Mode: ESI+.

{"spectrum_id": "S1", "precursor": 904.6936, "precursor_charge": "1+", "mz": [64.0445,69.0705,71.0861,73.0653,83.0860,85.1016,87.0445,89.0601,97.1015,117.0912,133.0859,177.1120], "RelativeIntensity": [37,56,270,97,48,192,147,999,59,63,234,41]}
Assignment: Small ions: 133.0859 C6H13O3+, 117.0912 C6H13O2+, 97.1015 C7H13+, 89.0601 C4H9O2+, 87.0445 C4H7O2+, 85.1016 C6H13+, 73.0653 C4H9O+, 71.0861 C5H11+, 69.0705 C5H9+. Formula: undetermined. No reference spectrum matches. Retention 515 s.

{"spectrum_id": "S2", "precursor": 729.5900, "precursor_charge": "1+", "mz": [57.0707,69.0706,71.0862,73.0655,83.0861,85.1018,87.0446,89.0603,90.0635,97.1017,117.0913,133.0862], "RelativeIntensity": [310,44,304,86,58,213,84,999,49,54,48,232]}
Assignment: [M+NH4]+ of C38H78O11; a weak lead is CCCCCCCCCCCCCCCCCCOCCOCCOCCOCCOCCOCCOCCOCCOCCOCCO or something close to it. What was isolated is the M+1 isotope of that ion. (p = 0.53). Retention 518 s.

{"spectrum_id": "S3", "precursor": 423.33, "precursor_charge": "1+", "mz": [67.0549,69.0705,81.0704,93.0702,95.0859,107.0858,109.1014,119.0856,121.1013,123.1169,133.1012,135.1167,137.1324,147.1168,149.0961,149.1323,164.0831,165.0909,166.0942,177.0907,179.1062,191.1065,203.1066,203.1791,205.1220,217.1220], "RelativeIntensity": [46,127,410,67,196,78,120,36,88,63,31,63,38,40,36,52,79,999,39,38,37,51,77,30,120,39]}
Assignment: Small ions: 149.1323 C11H17+, 135.1167 C10H15+, 123.1169 C9H15+, 121.1013 C9H13+, 109.1014 C8H13+, 107.0858 C8H11+, 95.0859 C7H11+, 93.0702 C7H9+, 81.0704 C6H9+, 69.0705 C5H9+. Formula: undetermined. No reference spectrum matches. Retention 515 s.

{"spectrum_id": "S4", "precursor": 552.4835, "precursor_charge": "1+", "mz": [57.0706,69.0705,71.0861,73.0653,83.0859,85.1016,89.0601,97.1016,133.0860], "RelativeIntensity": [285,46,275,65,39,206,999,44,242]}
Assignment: Small ions: 133.0860 C6H13O3+, 89.0601 C4H9O2+, 85.1016 C6H13+, 73.0653 C4H9O+, 71.0861 C5H11+. Formula: undetermined. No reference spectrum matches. Retention 520 s.

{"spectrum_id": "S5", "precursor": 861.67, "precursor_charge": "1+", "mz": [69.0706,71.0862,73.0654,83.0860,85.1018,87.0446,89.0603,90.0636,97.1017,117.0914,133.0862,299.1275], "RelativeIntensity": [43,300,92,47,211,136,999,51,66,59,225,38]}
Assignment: Likely formula C44H90O14 ([M+NH4]+, ion C44H94NO14+). What was isolated is the M+1 isotope of that ion. (p = 0.79). Retention 516 s.

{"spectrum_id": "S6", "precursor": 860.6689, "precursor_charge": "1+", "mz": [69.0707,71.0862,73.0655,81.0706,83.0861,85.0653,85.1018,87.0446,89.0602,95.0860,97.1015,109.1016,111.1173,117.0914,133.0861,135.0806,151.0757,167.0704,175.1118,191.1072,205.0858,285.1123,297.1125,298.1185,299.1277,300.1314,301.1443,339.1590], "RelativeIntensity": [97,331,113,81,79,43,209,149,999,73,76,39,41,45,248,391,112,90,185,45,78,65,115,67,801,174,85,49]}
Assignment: Small ions: 151.0757 C9H11O2+, 135.0806 C9H11O+, 133.0861 C6H13O3+, 97.1015 C7H13+, 95.0860 C7H11+, 89.0602 C4H9O2+, 87.0446 C4H7O2+, 85.1018 C6H13+, 83.0861 C6H11+, 71.0862 C5H11+. Formula: undetermined. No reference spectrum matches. Retention 519 s.

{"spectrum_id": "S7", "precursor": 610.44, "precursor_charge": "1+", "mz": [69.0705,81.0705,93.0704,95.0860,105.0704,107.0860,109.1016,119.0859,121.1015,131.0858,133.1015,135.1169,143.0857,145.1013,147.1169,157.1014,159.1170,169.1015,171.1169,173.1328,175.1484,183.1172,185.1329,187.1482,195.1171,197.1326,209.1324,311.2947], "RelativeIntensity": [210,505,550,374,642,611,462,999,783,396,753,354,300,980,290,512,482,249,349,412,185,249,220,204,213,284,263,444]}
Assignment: Small ions: 173.1328 C13H17+, 171.1169 C13H15+, 169.1015 C13H13+, 159.1170 C12H15+, 157.1014 C12H13+, 147.1169 C11H15+, 145.1013 C11H13+, 143.0857 C11H11+, 135.1169 C10H15+, 133.1015 C10H13+, 131.0858 C10H11+, 121.1015 C9H13+, 119.0859 C9H11+, 109.1016 C8H13+, 107.0860 C8H11+, 105.0704 C8H9+, 95.0860 C7H11+, 93.0704 C7H9+, 81.0705 C6H9+. Formula: undetermined. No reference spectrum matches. Retention 520 s.

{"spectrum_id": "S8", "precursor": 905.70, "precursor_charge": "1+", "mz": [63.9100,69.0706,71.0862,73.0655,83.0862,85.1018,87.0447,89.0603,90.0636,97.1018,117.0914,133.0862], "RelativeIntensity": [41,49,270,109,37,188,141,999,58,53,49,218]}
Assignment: Likely formula C46H94O15 ([M+NH4]+, ion C46H98NO15+). Likely class: Organooxygen compounds. What was isolated is the M+1 isotope of that ion. (p = 0.82). Retention 515 s.

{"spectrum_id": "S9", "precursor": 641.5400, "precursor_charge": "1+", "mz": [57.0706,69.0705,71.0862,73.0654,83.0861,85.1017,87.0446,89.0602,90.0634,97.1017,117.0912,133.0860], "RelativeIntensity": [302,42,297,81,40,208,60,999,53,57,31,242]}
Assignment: [M+NH4]+ of C34H70O9; a weak lead is CCCCCCCCCCCCCCCCCCOCCOCCOCCOCCOCCOCCOCCOCCO or something close to it. Likely class: Organooxygen compounds. What was isolated is the M+1 isotope of that ion. (p = 0.54). Retention 520 s.

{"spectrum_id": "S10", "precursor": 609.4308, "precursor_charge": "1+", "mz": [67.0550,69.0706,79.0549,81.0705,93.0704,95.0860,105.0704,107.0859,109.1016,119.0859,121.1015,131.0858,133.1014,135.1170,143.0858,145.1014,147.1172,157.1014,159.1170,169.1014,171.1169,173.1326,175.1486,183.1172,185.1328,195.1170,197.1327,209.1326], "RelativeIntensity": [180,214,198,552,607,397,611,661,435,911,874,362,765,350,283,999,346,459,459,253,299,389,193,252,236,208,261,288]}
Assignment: Small ions: 173.1326 C13H17+, 171.1169 C13H15+, 169.1014 C13H13+, 159.1170 C12H15+, 157.1014 C12H13+, 147.1172 C11H15+, 145.1014 C11H13+, 143.0858 C11H11+, 135.1170 C10H15+, 133.1014 C10H13+, 131.0858 C10H11+, 121.1015 C9H13+, 119.0859 C9H11+, 109.1016 C8H13+, 107.0859 C8H11+, 105.0704 C8H9+, 95.0860 C7H11+, 93.0704 C7H9+, 81.0705 C6H9+, 79.0549 C6H7+. Formula: undetermined. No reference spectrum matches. Retention 519 s.

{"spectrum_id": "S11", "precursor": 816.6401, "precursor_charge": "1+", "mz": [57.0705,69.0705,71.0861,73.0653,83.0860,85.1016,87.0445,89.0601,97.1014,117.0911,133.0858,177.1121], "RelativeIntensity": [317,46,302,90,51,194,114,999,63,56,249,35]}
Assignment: Small ions: 133.0858 C6H13O3+, 117.0911 C6H13O2+, 97.1014 C7H13+, 89.0601 C4H9O2+, 87.0445 C4H7O2+, 85.1016 C6H13+, 83.0860 C6H11+, 73.0653 C4H9O+, 71.0861 C5H11+. Formula: undetermined. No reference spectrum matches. Retention 516 s.

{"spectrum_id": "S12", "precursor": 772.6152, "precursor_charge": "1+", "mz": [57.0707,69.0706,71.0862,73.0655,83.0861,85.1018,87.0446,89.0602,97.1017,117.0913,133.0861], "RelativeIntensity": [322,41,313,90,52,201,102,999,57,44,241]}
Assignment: Small ions: 133.0861 C6H13O3+, 97.1017 C7H13+, 89.0602 C4H9O2+, 87.0446 C4H7O2+, 85.1018 C6H13+, 83.0861 C6H11+. Formula: undetermined. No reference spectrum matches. Retention 517 s.

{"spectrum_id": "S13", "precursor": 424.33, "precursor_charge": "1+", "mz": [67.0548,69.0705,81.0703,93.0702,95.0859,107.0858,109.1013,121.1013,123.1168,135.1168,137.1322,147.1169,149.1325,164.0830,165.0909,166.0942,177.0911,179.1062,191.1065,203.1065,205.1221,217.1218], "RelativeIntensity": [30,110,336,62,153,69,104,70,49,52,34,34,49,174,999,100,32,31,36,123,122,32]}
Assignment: Small ions: 135.1168 C10H15+, 121.1013 C9H13+, 109.1013 C8H13+, 107.0858 C8H11+, 95.0859 C7H11+, 93.0702 C7H9+, 81.0703 C6H9+, 69.0705 C5H9+. Formula: undetermined. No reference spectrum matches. Retention 515 s.

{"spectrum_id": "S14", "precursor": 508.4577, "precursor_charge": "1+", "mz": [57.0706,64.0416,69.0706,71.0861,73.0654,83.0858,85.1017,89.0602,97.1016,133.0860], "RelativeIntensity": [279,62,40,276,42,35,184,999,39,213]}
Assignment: Small ions: 133.0860 C6H13O3+, 89.0602 C4H9O2+, 85.1017 C6H13+, 71.0861 C5H11+. Formula: undetermined. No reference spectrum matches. Retention 521 s.

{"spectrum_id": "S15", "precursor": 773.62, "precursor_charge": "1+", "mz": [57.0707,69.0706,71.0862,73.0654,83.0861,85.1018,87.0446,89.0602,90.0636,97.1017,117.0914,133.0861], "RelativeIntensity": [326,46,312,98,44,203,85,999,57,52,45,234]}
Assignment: Likely formula C40H82O12 ([M+NH4]+, ion C40H86NO12+). What was isolated is the M+1 isotope of that ion. (p = 0.71). Retention 517 s.

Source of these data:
Species: Euphorbiaceae
Mass spectrometer: Q-Exactive Plus
Preparation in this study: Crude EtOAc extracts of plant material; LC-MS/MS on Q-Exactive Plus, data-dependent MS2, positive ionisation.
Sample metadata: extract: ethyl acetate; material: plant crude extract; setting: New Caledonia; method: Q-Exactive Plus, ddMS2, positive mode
Data set: New Caledonian Euphorbiaceae part2
